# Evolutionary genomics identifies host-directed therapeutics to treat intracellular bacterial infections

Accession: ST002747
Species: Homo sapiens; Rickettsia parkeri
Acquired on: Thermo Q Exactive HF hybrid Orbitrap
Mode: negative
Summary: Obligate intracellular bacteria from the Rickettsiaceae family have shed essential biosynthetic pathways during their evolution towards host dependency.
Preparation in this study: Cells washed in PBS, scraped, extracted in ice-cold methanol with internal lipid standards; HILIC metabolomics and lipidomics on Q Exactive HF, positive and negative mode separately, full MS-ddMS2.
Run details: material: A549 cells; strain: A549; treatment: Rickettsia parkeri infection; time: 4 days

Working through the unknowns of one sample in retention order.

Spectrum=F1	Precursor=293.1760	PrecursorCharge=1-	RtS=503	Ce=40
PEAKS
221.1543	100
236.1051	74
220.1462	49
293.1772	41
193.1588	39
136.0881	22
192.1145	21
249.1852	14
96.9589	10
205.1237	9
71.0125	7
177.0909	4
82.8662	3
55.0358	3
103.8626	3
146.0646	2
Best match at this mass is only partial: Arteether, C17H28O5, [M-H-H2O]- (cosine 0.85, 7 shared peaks). Ranked ion formulas (unconfirmed): C17H25O4- (score 0.92, explains 52%). Assuming C17H25O4-: fragment formulas: 249.1852 C16H25O2-, 221.1543 C14H21O2-, 205.1237 C13H17O2-, 193.1588 C13H21O-, 177.0909 C11H13O2-. Precursor loses CO2 to 249.1852.

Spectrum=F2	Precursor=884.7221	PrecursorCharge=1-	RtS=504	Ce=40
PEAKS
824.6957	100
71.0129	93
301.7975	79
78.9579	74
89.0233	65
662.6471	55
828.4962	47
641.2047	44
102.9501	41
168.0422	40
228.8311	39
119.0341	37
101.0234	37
Lipid HexCer 43:1;O2 (C49H95NO8, [M+CH3COO]-); chains and positions are not fixed.

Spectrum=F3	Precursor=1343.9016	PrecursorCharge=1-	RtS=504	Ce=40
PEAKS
253.2173	100 [C16H29O2-]
1343.9053	62 [precursor]
152.9949	43 [C3H6O5P-]
643.4341	28
389.2089	14 [C19H34O6P-]
301.8031	13
227.2017	13 [C14H27O2-]
279.2337	10
669.4544	8
617.4214	6
96.9686	6 [H2O4P-]
225.1854	5 [C14H25O2-]
671.4611	5
407.2203	3
1016.3900	3
454.5027	3
351.1997	3
207.2289	3
Likely formula C73H134O17P2 ([M-H]-, ion C73H133O17P2-). Likely class: Glycerophospholipids. (p = 0.80)

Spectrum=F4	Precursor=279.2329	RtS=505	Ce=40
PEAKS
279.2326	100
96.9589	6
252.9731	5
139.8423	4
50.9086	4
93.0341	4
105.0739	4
Ion formula probably C18H31O2-. This scan alone may not settle the call.

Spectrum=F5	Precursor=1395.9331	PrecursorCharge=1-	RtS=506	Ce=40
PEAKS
1395.9327	100 [precursor]
253.2171	99 [C16H29O2-]
279.2330	69 [C18H31O2-]
152.9949	64 [C3H6O5P-]
669.4529	38
389.2088	21 [C19H34O6P-]
643.4354	16
695.4661	16
415.2285	11 [C28H31O3-]
301.8114	9
301.7725	9
96.9685	7 [H2O4P-]
305.2493	6
315.1581	5 [C12H28O7P-]
699.4732	5
899.1541	4
1022.8196	4
447.4291	4
1095.5892	4
420.9492	4
117.0004	4
Ion formula probably C77H137O17P2-. (p = 0.53)

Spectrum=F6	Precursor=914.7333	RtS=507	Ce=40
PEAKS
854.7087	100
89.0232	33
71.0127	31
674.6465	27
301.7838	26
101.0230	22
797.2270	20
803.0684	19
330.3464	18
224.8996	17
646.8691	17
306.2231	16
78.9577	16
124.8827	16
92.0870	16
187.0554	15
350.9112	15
Composition C52H100NO11-; not identified further. This scan alone may not settle the call.

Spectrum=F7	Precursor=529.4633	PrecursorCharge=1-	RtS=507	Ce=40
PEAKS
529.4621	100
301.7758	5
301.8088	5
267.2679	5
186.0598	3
Ion formula probably C35H61O3-.

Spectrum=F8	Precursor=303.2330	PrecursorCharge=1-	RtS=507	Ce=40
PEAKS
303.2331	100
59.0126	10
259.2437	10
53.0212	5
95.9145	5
Likely formula C20H32O2 ([M-H]-, ion C20H31O2-).

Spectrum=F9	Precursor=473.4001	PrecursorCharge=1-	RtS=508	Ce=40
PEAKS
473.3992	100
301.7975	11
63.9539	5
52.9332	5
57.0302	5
Ion formula probably C31H53O3-. This scan alone may not settle the call.

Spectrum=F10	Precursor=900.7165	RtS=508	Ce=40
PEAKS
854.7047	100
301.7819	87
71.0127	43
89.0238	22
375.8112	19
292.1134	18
Ion formula probably C51H98NO11-.

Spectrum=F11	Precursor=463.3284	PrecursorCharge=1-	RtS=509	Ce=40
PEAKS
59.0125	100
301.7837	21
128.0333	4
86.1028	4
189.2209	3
Ion formula probably C24H47O8-.

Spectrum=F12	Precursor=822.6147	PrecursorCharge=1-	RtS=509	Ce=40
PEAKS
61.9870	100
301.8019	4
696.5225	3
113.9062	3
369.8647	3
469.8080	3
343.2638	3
Ion formula probably C45H90ClNO7P-. This ion alone may not settle the call.

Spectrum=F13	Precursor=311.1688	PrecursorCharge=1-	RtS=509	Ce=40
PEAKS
311.1685	100 [precursor]
183.0115	46 [C8H7O3S-]
301.7863	3
62.0109	3
74.9849	3
86.0163	3
Ion formula probably C17H27O3S-. (p = 0.64).
Possible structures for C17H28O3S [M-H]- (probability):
- 0.24 4-undecan-3-ylbenzenesulfonic acid, CCCCCCCCC(CC)c1ccc(S(=O)(=O)O)cc1
- 0.06 C11-LAS, CCCCCCC(CCCC)c1ccc(S(=O)(=O)O)cc1
- 0.70 other

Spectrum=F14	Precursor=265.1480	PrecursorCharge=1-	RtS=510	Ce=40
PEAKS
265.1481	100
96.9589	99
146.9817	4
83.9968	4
Ion formula probably C12H25O4S-. This scan alone may not settle the call.

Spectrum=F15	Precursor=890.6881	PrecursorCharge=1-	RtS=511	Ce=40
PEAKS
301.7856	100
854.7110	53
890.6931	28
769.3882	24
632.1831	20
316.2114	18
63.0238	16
Ion formula probably C49H97NO10P-. This scan alone may not settle the call. Some main peaks are unassigned, so the spectrum may be mixed.

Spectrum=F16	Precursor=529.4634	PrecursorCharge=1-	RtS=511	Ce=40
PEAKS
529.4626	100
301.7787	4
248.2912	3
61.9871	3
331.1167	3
Ion formula probably C35H61O3-. This scan alone may not settle the call.
